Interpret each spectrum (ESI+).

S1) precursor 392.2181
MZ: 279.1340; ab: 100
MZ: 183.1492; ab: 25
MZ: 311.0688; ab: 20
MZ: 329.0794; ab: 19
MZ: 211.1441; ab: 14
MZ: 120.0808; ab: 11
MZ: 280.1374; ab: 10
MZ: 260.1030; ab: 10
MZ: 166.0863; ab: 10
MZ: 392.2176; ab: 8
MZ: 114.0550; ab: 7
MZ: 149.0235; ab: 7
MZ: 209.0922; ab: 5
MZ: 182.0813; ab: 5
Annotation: Tentatively Ile-Pro-Tyr, CCC(C)C(N)C(=O)N1CCCC1C(=O)NC(Cc1ccc(O)cc1)C(=O)O or a related isomer (C20H29N3O5, [M+H]+). Retention 2.3 min.
Peak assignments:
- 114.0550 = C5H8NO2+
- 149.0235 = C8H5O3+
- 166.0863 = C9H12NO2+
- 182.0813 = C9H12NO3+
- 183.1492 = C10H19N2O+
- 209.0922 = C10H13N2O3+ (loss of C10H17NO2)
- 211.1441 = C11H19N2O2+ (loss of C9H11NO3)
- 260.1030 = C13H14N3O3+ (loss of C7H16O2)
- 279.1340 = C14H19N2O4+ (loss of C6H11NO)
- 392.2176 = C20H30N3O5+ (precursor)

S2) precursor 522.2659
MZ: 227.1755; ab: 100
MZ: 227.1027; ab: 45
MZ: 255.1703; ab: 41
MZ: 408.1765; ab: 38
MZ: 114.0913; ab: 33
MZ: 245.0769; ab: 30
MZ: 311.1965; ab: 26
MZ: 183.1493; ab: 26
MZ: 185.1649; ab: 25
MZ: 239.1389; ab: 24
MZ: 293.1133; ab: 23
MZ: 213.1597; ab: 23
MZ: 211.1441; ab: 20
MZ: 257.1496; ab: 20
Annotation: Low-mass fragments fit 114.0913 C6H12NO+. No confident formula. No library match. Retention 2.3 min.

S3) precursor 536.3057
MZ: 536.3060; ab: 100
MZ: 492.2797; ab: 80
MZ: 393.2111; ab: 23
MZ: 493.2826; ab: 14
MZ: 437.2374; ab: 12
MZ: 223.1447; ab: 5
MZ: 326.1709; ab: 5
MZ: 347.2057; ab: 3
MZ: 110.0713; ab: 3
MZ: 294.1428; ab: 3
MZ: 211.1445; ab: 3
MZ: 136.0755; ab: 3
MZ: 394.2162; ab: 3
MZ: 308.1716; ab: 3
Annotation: Best ion formula, uncertain: C24H43N5NaO7+. Retention 2.4 min.
Peak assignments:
- 110.0713 = C5H8N3+
- 223.1447 = C12H19N2O2+
- 294.1428 = C12H21N3NaO4+
- 326.1709 = C15H24N3O5+
- 393.2111 = C17H30N4NaO5+ (loss of C7H13NO2)
- 437.2374 = C19H34N4NaO6+ (loss of C5H9NO)
- 492.2797 = C22H39N5NaO6+ (loss of C2H4O)
- 536.3060 = C24H43N5NaO7+ (precursor)

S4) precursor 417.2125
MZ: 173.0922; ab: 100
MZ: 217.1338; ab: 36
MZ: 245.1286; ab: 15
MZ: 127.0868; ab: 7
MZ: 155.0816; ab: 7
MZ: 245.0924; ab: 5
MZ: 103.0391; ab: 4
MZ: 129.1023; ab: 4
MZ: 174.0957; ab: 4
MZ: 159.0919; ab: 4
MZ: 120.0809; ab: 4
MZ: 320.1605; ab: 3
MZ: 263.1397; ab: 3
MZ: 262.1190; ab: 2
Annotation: Tentatively O=C(O)CNC(=O)C1CCCN1C(=O)C(Cc1ccccc1)NC(=O)C1CCCN1 or a related isomer (C21H28N4O5, [M+H]+). Retention 2.4 min.
Peak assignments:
- 103.0391 = C4H7O3+
- 127.0868 = C6H11N2O+
- 129.1023 = C6H13N2O+
- 155.0816 = C7H11N2O2+
- 159.0919 = C10H11N2+
- 173.0922 = C7H13N2O3+
- 217.1338 = C13H17N2O+
- 245.0924 = C13H13N2O3+ (loss of C8H16N2O2)
- 245.1286 = C14H17N2O2+ (loss of C7H12N2O3)
Candidates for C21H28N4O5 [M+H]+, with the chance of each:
- O=C(O)CNC(=O)C1CCCN1C(=O)C(Cc1ccccc1)NC(=O)C1CCCN1, p=52%
- other, p=48%

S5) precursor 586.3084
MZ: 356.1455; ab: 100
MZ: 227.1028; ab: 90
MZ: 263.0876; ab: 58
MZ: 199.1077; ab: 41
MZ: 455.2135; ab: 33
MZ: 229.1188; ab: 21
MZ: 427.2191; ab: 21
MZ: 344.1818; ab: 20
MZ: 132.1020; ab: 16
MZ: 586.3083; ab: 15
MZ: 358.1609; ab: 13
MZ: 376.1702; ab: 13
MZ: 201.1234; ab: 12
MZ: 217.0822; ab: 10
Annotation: Ion C26H44N5O10+, likely [M+H]+ of C26H43N5O10; structure open. Retention 2.4 min.
Peak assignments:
- 132.1020 = C6H14NO2+
- 199.1077 = C9H15N2O3+
- 201.1234 = C9H17N2O3+
- 217.0822 = C8H13N2O5+
- 227.1028 = C10H15N2O4+
- 229.1188 = C10H17N2O4+
- 263.0876 = C9H15N2O7+
- 344.1818 = C15H26N3O6+
- 356.1455 = C15H22N3O7+
- 358.1609 = C15H24N3O7+
- 427.2191 = C19H31N4O7+ (loss of C7H13NO3)
- 455.2135 = C20H31N4O8+ (loss of C6H13NO2)
- 586.3083 = C26H44N5O10+ (precursor)

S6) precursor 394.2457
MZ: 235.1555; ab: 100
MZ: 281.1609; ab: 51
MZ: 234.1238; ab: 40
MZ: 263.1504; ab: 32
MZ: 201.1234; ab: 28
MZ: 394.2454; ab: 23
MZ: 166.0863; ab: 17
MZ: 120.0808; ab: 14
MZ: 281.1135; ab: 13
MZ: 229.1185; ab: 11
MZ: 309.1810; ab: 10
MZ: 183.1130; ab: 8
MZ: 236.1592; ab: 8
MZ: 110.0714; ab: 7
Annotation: Formula candidates: C19H32N5O4+ (86% of fragment height). The first would be C19H31N5O4 as [M+H]+. Assuming C19H32N5O4+: fragment formulas: 309.1810 C16H25N2O4+, 281.1609 C13H21N4O3+, 263.1504 C13H19N4O2+, 235.1555 C12H19N4O+, 234.1238 C12H16N3O2+, 229.1185 C10H17N2O4+, 201.1234 C9H17N2O3+, 183.1130 C9H15N2O2+, 166.0863 C9H12NO2+, 110.0714 C5H8N3+. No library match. Retention 2.4 min.

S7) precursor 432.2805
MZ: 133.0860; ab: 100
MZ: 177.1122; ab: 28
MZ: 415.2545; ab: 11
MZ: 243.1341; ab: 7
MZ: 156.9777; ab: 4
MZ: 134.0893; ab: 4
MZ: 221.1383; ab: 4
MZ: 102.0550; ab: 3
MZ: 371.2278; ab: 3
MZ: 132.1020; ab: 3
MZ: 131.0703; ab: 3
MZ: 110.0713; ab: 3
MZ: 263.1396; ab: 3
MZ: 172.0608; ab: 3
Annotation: Likely Nonaethylene glycol, OCCOCCOCCOCCOCCOCCOCCOCCOCCO (C18H38O10, [M+NH4]+). Class: Organooxygen compounds. Retention 2.4 min.
Peak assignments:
- 133.0860 = C6H13O3+ (piece *CCOCCOCCO)
- 177.1122 = C8H17O4+ (piece *CCOCCOCCOCCO)
- 415.2545 = C18H39O10+ (loss of NH3)
Candidates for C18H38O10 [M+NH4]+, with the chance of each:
- Nonaethylene glycol, OCCOCCOCCOCCOCCOCCOCCOCCOCCO, p=88%
- other, p=12%

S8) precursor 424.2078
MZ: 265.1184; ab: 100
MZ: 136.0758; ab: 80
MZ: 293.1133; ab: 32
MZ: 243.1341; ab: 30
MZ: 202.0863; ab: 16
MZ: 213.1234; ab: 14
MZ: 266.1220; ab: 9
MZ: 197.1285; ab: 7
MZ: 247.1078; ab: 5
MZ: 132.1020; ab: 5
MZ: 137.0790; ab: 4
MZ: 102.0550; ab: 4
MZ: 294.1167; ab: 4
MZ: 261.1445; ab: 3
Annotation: Tentatively Tyr-Leu-Glu, CC(C)CC(NC(=O)C(N)Cc1ccc(O)cc1)C(=O)NC(CCC(=O)O)C(=O)O or a related isomer (C20H29N3O7, [M+H]+). Retention 2.4 min.
Peak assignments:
- 102.0550 = C4H8NO2+
- 132.1020 = C6H14NO2+
- 136.0758 = C8H10NO+
- 197.1285 = C10H17N2O2+
- 202.0863 = C12H12NO2+
- 213.1234 = C10H17N2O3+
- 243.1341 = C11H19N2O4+ (loss of C9H11NO3)
- 247.1078 = C13H15N2O3+ (loss of C7H15NO4)
- 265.1184 = C13H17N2O4+ (loss of C7H13NO3)
- 293.1133 = C14H17N2O5+ (loss of C6H13NO2)

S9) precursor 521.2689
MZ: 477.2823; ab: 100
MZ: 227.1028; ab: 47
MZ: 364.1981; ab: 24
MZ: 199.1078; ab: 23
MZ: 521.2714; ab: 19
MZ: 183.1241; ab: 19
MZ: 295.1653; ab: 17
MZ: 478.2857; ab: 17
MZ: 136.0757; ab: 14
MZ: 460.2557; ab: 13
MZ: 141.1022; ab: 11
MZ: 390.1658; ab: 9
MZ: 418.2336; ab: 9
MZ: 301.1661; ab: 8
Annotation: Best ion formula, uncertain: C23H41N2O11+. This scan alone may not settle the call. Retention 2.5 min.
Peak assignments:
- 136.0757 = C8H10NO+
- 141.1022 = C7H13N2O+
- 199.1078 = C9H15N2O3+
- 227.1028 = C10H15N2O4+
- 295.1653 = C15H23N2O4+
- 364.1981 = C16H30NO8+ (loss of C7H11NO3)
- 460.2557 = C22H38NO9+ (loss of CH3NO2)
- 477.2823 = C22H41N2O9+ (loss of CO2)
- 521.2714 = C23H41N2O11+ (precursor)

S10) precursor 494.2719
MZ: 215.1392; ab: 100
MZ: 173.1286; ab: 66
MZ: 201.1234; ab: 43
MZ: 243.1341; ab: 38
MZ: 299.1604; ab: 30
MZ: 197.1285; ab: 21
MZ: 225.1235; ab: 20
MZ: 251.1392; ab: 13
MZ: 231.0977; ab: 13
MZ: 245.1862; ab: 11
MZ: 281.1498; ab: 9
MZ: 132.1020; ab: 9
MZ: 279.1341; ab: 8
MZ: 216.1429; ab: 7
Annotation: Ion C21H40N3O10+, likely [M+H]+ of C21H39N3O10; structure open. Retention 2.6 min.
Peak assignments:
- 132.1020 = C6H14NO2+
- 173.1286 = C8H17N2O2+
- 197.1285 = C10H17N2O2+
- 201.1234 = C9H17N2O3+
- 215.1392 = C10H19N2O3+
- 225.1235 = C11H17N2O3+
- 231.0977 = C9H15N2O5+
- 243.1341 = C11H19N2O4+
- 245.1862 = C12H25N2O3+
- 251.1392 = C13H19N2O3+
- 299.1604 = C14H23N2O5+ (loss of C7H17NO5)

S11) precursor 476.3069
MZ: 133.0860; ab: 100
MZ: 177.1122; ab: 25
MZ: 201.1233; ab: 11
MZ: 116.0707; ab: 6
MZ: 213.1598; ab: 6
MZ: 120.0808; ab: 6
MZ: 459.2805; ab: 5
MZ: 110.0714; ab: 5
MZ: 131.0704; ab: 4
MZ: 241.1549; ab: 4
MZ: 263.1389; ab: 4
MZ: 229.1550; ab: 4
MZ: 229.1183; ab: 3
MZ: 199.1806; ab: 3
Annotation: Likely decaethylene glycol, OCCOCCOCCOCCOCCOCCOCCOCCOCCOCCO or a close isomer (C20H42O11, [M+NH4]+). Retention 2.6 min.
Peak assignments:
- 131.0704 = C6H11O3+
- 133.0860 = C6H13O3+
- 177.1122 = C8H17O4+
- 459.2805 = C20H43O11+ (loss of NH3)
Candidates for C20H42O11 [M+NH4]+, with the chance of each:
- decaethylene glycol, OCCOCCOCCOCCOCCOCCOCCOCCOCCOCCO, p=37%
- other, p=63%

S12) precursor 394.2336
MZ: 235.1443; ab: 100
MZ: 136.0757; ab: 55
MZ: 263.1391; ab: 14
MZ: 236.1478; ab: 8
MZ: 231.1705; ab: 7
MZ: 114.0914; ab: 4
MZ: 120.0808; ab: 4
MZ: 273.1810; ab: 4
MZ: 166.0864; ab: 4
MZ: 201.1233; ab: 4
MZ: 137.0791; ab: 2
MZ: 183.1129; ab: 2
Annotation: Tentatively Tyr-Val-Ile, CCC(C)C(NC(=O)C(NC(=O)C(N)Cc1ccc(O)cc1)C(C)C)C(=O)O or a related isomer (C20H31N3O5, [M+H]+). Retention 2.6 min.
Peak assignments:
- 114.0914 = C6H12NO+
- 136.0757 = C8H10NO+
- 231.1705 = C11H23N2O3+ (loss of C9H9NO2)
- 235.1443 = C13H19N2O2+ (loss of C7H13NO3)
- 263.1391 = C14H19N2O3+ (loss of C6H13NO2)
- 273.1810 = C13H25N2O4+ (loss of C7H7NO)
Candidates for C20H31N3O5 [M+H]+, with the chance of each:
- Tyr-Val-Leu, CC(C)CC(NC(=O)C(NC(=O)C(N)Cc1ccc(O)cc1)C(C)C)C(=O)O, p=11%
- Tyr-Val-Ile, CCC(C)C(NC(=O)C(NC(=O)C(N)Cc1ccc(O)cc1)C(C)C)C(=O)O, p=7%
- other, p=82%

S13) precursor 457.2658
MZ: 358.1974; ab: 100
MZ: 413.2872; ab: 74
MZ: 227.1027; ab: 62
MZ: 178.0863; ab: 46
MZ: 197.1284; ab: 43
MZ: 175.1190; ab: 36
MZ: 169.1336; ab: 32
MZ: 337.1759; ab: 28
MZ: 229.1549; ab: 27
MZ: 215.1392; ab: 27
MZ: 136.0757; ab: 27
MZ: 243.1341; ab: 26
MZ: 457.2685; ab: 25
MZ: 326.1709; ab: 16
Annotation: Ion C21H37N4O7+, likely [M+H]+ of C21H36N4O7; structure open. Retention 2.6 min.
Peak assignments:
- 136.0757 = C8H10NO+
- 169.1336 = C9H17N2O+
- 175.1190 = C6H15N4O2+
- 178.0863 = C10H12NO2+
- 197.1284 = C10H17N2O2+
- 215.1392 = C10H19N2O3+
- 227.1027 = C10H15N2O4+
- 229.1549 = C11H21N2O3+
- 243.1341 = C11H19N2O4+
- 326.1709 = C15H24N3O5+ (loss of C6H13NO2)
- 337.1759 = C17H25N2O5+ (loss of C4H12N2O2)
- 358.1974 = C16H28N3O6+ (loss of C5H9NO)
- 457.2685 = C21H37N4O7+ (precursor)

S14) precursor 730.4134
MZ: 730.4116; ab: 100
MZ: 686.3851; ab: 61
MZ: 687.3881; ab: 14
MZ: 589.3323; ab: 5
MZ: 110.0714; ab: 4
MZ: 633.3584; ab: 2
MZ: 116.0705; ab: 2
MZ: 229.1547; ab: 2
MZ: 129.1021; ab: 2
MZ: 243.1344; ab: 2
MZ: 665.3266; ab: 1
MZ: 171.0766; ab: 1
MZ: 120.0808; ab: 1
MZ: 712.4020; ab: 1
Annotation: Likely CC(C)C(NC(=O)C(NC(=O)C1CCCN1C(=O)C(N)C(C)O)C(C)C)C(=O)NC(C(=O)N1CCCC1C(=O)N1CCCC1C(=O)O)C(C)C or a close isomer (C34H57N7O9, [M+Na]+). Class: Polypeptides. Another ion of the same compound would help confirm this. Retention 2.6 min.
Peak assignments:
- 110.0714 = C5H8N3+
- 589.3323 = C27H46N6NaO7+ (loss of C7H11NO2)
- 730.4116 = C34H57N7NaO9+ (precursor)

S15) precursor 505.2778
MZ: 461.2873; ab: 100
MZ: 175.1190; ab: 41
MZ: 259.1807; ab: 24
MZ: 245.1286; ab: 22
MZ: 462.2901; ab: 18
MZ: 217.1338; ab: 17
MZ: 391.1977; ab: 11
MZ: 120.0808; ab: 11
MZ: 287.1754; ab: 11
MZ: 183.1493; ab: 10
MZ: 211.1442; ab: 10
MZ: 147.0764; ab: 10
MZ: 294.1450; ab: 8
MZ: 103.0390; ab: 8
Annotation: Best ion formula, uncertain: C24H37N6O6+. Retention 2.7 min.
Peak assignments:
- 103.0390 = C4H7O3+
- 147.0764 = C5H11N2O3+
- 175.1190 = C6H15N4O2+
- 183.1493 = C10H19N2O+
- 211.1442 = C11H19N2O2+
- 217.1338 = C13H17N2O+
- 245.1286 = C14H17N2O2+
- 259.1807 = C16H23N2O+
- 287.1754 = C17H23N2O2+
- 294.1450 = C14H20N3O4+
- 391.1977 = C19H27N4O5+ (loss of C5H10N2O)
- 461.2873 = C23H37N6O4+ (loss of CO2)

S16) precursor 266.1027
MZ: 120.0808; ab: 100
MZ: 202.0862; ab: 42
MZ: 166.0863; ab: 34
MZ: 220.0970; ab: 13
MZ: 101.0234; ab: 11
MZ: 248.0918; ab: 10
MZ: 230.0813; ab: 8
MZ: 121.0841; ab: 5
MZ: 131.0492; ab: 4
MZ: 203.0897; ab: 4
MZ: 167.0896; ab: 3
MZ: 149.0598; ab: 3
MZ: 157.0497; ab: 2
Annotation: Likely N-succinyl-phenylalanine, O=C(O)CCC(=O)NC(Cc1ccccc1)C(=O)O (C13H15NO5, [M+H]+). Class: Carboxylic acids and derivatives. Retention 2.7 min.
Peak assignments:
- 101.0234 = C4H5O3+ (piece *C(=O)CCC(=O)O)
- 166.0863 = C9H12NO2+ (piece *NC(Cc1ccccc1)C(=O)O)
- 202.0862 = C12H12NO2+ (loss of CH2O2 + H2O)
- 220.0970 = C12H14NO3+ (loss of CH2O2)
- 230.0813 = C13H12NO3+ (loss of 2 H2O)
- 248.0918 = C13H14NO4+ (loss of H2O)
Candidates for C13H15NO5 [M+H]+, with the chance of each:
- N-succinyl-phenylalanine, O=C(O)CCC(=O)NC(Cc1ccccc1)C(=O)O, p=74%
- other, p=26%

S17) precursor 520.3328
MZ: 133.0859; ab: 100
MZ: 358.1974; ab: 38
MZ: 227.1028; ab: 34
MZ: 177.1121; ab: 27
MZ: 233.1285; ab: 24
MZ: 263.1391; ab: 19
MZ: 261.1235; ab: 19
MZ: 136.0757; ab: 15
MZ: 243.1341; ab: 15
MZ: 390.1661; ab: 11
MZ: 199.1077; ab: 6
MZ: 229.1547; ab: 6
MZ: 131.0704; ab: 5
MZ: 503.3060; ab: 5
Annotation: Likely undecaethylene glycol, OCCOCCOCCOCCOCCOCCOCCOCCOCCOCCOCCO or a close isomer (C22H46O12, [M+NH4]+). Much of the strong signal is not assigned to this ion. Retention 2.7 min.

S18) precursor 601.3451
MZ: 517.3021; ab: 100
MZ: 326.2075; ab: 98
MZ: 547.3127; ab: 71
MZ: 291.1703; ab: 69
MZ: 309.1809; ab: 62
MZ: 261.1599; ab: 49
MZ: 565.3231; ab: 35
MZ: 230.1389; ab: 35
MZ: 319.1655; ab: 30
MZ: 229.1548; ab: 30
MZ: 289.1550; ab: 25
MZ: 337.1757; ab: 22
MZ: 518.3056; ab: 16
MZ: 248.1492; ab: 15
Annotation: Ion C28H49N4O10+, likely [M+H]+ of C28H48N4O10; structure open. Retention 2.8 min.
Peak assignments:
- 229.1548 = C11H21N2O3+
- 230.1389 = C11H20NO4+
- 248.1492 = C11H22NO5+
- 261.1599 = C15H21N2O2+
- 289.1550 = C16H21N2O3+
- 291.1703 = C16H23N2O3+
- 309.1809 = C16H25N2O4+
- 319.1655 = C17H23N2O4+
- 326.2075 = C16H28N3O4+
- 337.1757 = C17H25N2O5+
- 547.3127 = C28H43N4O7+ (loss of 3 H2O)
- 565.3231 = C28H45N4O8+ (loss of 2 H2O)

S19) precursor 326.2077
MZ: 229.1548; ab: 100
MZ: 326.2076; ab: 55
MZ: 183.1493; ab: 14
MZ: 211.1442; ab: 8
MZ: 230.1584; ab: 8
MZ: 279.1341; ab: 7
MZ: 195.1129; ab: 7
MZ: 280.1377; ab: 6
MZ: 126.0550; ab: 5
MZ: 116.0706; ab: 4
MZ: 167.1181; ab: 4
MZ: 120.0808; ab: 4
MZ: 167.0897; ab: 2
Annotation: Tentatively Pro-Pro-Ile, CCC(C)C(NC(=O)C1CCCN1C(=O)C1CCCN1)C(=O)O or a related isomer (C16H27N3O4, [M+H]+). Class: Polypeptides. Retention 2.8 min.
Peak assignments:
- 126.0550 = C6H8NO2+
- 183.1493 = C10H19N2O+ (loss of C6H9NO3)
- 195.1129 = C10H15N2O2+ (loss of C6H13NO2)
- 211.1442 = C11H19N2O2+ (loss of C5H9NO2)
- 229.1548 = C11H21N2O3+ (loss of C5H7NO)
- 326.2076 = C16H28N3O4+ (precursor)
Candidates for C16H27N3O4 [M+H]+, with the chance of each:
- Pro-Ile-Pro, CCC(C)C(NC(=O)C1CCCN1)C(=O)N1CCCC1C(=O)O, p=20%
- Pro-Pro-Ile, CCC(C)C(NC(=O)C1CCCN1C(=O)C1CCCN1)C(=O)O, p=11%
- Pro-Leu-Pro, CC(C)CC(NC(=O)C1CCCN1)C(=O)N1CCCC1C(=O)O, p=8%
- Pro-Pro-Leu, CC(C)CC(NC(=O)C1CCCN1C(=O)C1CCCN1)C(=O)O, p=5%
- other, p=56%

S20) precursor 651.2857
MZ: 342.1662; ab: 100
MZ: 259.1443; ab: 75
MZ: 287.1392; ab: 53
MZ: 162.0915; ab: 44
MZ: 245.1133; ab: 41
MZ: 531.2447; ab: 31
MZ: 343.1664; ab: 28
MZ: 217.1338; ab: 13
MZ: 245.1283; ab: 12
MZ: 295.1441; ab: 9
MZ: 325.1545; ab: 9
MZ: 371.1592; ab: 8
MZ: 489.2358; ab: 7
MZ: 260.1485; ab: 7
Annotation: Best ion formula, uncertain: C30H43N4O12+. Retention 2.8 min.
Peak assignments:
- 162.0915 = C10H12NO+
- 217.1338 = C13H17N2O+
- 245.1133 = C10H17N2O5+
- 245.1283 = C14H17N2O2+
- 259.1443 = C15H19N2O2+
- 287.1392 = C16H19N2O3+
- 295.1441 = C18H19N2O2+
- 325.1545 = C19H21N2O3+
- 342.1662 = C15H24N3O6+
- 343.1664 = C19H23N2O4+
- 371.1592 = C20H23N2O5+
- 489.2358 = C24H33N4O7+ (loss of C6H10O5)

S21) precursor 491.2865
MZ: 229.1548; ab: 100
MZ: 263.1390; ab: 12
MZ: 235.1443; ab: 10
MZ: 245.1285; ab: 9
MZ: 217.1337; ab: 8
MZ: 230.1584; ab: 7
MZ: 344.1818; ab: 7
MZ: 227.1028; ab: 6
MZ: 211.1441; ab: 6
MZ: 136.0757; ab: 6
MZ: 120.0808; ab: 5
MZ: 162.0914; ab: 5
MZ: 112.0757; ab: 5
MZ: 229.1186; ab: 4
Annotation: Ion C25H39N4O6+, likely [M+H]+ of C25H38N4O6; structure open. Retention 2.8 min.
Peak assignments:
- 112.0757 = C6H10NO+
- 136.0757 = C8H10NO+
- 162.0914 = C10H12NO+
- 211.1441 = C11H19N2O2+
- 217.1337 = C13H17N2O+
- 227.1028 = C10H15N2O4+
- 229.1548 = C11H21N2O3+
- 235.1443 = C13H19N2O2+
- 245.1285 = C14H17N2O2+
- 263.1390 = C14H19N2O3+
- 344.1818 = C15H26N3O6+ (loss of C10H13N)

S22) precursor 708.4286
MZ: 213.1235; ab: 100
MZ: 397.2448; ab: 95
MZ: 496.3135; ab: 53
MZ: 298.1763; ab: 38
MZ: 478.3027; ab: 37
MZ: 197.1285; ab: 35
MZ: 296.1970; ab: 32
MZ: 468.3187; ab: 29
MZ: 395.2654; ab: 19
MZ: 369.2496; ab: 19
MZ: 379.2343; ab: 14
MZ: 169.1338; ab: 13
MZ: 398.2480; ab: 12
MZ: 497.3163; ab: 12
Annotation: Likely CC(C)C(NC(=O)C(NC(=O)C1CCCN1C(=O)C(N)C(C)O)C(C)C)C(=O)NC(C(=O)N1CCCC1C(=O)N1CCCC1C(=O)O)C(C)C or a close isomer (C34H57N7O9, [M+H]+). Class: Polypeptides. Retention 2.8 min.
Peak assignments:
- 169.1338 = C9H17N2O+
- 197.1285 = C10H17N2O2+
- 213.1235 = C10H17N2O3+
- 296.1970 = C15H26N3O3+
- 298.1763 = C14H24N3O4+
- 496.3135 = C24H42N5O6+
Candidates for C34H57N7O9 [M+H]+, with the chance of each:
- CC(C)C(NC(=O)C(NC(=O)C1CCCN1C(=O)C(N)C(C)O)C(C)C)C(=O)NC(C(=O)N1CCCC1C(=O)N1CCCC1C(=O)O)C(C)C, p=80%
- other, p=20%

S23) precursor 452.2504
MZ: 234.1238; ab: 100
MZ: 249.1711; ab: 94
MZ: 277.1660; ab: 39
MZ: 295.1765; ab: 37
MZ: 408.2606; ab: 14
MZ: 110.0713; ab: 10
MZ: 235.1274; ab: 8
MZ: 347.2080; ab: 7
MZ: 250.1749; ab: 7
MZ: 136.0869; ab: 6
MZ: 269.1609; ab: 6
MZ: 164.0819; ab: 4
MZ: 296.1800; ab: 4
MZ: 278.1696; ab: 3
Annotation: Best ion formula, uncertain: C21H34N5O6+. Retention 2.8 min.
Peak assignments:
- 110.0713 = C5H8N3+
- 136.0869 = C7H10N3+
- 164.0819 = C8H10N3O+
- 234.1238 = C12H16N3O2+
- 249.1711 = C13H21N4O+
- 269.1609 = C12H21N4O3+ (loss of C9H13NO3)
- 277.1660 = C14H21N4O2+ (loss of C7H13NO4)
- 295.1765 = C14H23N4O3+ (loss of C7H11NO3)
- 347.2080 = C18H27N4O3+ (loss of C3H7NO3)
- 408.2606 = C20H34N5O4+ (loss of CO2)

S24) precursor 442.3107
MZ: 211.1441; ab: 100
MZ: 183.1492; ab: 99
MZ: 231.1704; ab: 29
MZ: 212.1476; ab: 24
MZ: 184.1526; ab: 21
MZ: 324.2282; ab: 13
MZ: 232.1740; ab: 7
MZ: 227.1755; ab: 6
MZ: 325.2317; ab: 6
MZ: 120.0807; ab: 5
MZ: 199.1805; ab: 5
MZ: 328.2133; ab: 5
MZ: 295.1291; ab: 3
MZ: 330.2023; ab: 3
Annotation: Best ion formula, uncertain: C22H41N4O5+. The selected precursor is its M+1 isotope peak. Retention 2.9 min.

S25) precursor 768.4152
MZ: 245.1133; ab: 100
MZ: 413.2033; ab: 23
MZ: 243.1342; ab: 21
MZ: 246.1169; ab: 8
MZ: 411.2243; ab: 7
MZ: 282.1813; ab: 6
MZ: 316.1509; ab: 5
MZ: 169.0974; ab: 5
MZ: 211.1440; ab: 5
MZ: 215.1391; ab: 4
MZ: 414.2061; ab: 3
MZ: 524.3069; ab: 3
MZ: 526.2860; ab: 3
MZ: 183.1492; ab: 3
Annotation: Best ion formula, uncertain: C35H58N7O12+. Retention 2.9 min.
Peak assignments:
- 169.0974 = C8H13N2O2+
- 211.1440 = C11H19N2O2+
- 243.1342 = C11H19N2O4+
- 245.1133 = C10H17N2O5+
- 282.1813 = C14H24N3O3+

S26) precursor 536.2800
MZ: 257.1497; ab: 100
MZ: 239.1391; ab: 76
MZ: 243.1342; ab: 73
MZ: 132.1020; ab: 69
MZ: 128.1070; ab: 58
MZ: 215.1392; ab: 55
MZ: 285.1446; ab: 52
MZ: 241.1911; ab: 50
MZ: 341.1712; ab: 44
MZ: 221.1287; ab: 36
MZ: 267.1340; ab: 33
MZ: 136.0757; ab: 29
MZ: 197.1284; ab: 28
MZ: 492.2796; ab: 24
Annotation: Best ion formula, uncertain: C23H42N3O11+. This scan alone may not settle the call. Retention 2.9 min.
Peak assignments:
- 128.1070 = C7H14NO+
- 132.1020 = C6H14NO2+
- 136.0757 = C8H10NO+
- 197.1284 = C10H17N2O2+
- 215.1392 = C10H19N2O3+
- 221.1287 = C12H17N2O2+
- 239.1391 = C12H19N2O3+
- 241.1911 = C13H25N2O2+
- 243.1342 = C11H19N2O4+
- 257.1497 = C12H21N2O4+
- 267.1340 = C13H19N2O4+
- 285.1446 = C13H21N2O5+
- 341.1712 = C16H25N2O6+ (loss of C7H17NO5)

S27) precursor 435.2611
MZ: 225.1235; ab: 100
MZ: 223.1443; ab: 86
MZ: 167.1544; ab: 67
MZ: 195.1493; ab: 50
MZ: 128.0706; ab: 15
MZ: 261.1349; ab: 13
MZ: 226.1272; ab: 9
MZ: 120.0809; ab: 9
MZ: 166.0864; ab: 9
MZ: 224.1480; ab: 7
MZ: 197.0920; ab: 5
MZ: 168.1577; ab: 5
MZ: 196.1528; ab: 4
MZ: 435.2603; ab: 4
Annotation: Ion C22H35N4O5+, likely [M+H]+ of C22H34N4O5; structure open. Retention 3.0 min.
Peak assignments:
- 128.0706 = C6H10NO2+
- 166.0864 = C9H12NO2+
- 167.1544 = C10H19N2+
- 195.1493 = C11H19N2O+
- 197.0920 = C9H13N2O3+
- 223.1443 = C12H19N2O2+
- 225.1235 = C11H17N2O3+
- 261.1349 = C13H17N4O2+ (loss of C9H18O3)
- 435.2603 = C22H35N4O5+ (precursor)

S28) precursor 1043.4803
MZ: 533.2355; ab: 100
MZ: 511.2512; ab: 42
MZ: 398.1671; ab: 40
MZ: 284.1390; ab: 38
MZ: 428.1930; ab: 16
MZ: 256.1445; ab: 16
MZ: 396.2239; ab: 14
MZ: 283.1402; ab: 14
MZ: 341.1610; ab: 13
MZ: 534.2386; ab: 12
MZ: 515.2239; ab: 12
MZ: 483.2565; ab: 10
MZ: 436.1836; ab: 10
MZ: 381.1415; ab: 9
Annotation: Ion C50H71N6O18+, likely [2M+H]+ of C25H35N3O9; structure open. Another ion of the same compound would help confirm this. Retention 3.1 min.
Peak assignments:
- 256.1445 = C15H18N3O+
- 283.1402 = C12H19N4O4+
- 284.1390 = C16H18N3O2+
- 381.1415 = C16H21N4O7+
- 436.1836 = C19H26N5O7+

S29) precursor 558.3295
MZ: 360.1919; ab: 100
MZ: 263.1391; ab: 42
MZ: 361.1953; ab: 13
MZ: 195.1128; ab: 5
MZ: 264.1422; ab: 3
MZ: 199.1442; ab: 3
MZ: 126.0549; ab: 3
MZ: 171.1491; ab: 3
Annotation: Likely CC(C)C(N)C(=O)NC(C(=O)N1CCCC1C(=O)N1CCCC1C(=O)NC(Cc1ccccc1)C(=O)O)C(C)C or a close isomer (C29H43N5O6, [M+H]+). Class: Polypeptides. Retention 3.1 min.
Peak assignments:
- 195.1128 = C10H15N2O2+
- 263.1391 = C14H19N2O3+
- 360.1919 = C19H26N3O4+ (loss of C10H18N2O2)
Candidates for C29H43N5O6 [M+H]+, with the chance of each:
- CC(C)C(N)C(=O)NC(C(=O)N1CCCC1C(=O)N1CCCC1C(=O)NC(Cc1ccccc1)C(=O)O)C(C)C, p=78%
- other, p=22%

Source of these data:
Source: Rhodococcus sp. OK611
MS platform: Q Exactive
Method: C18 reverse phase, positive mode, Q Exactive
Strain: Rhodococcus sp. OK611
Medium: R2A
Material: culture supernatant
Extract: methanol-water (1:1)
Dataset: Populus trees 153 microbial isolates
Keywords: Populus tree, Plant-microbiome
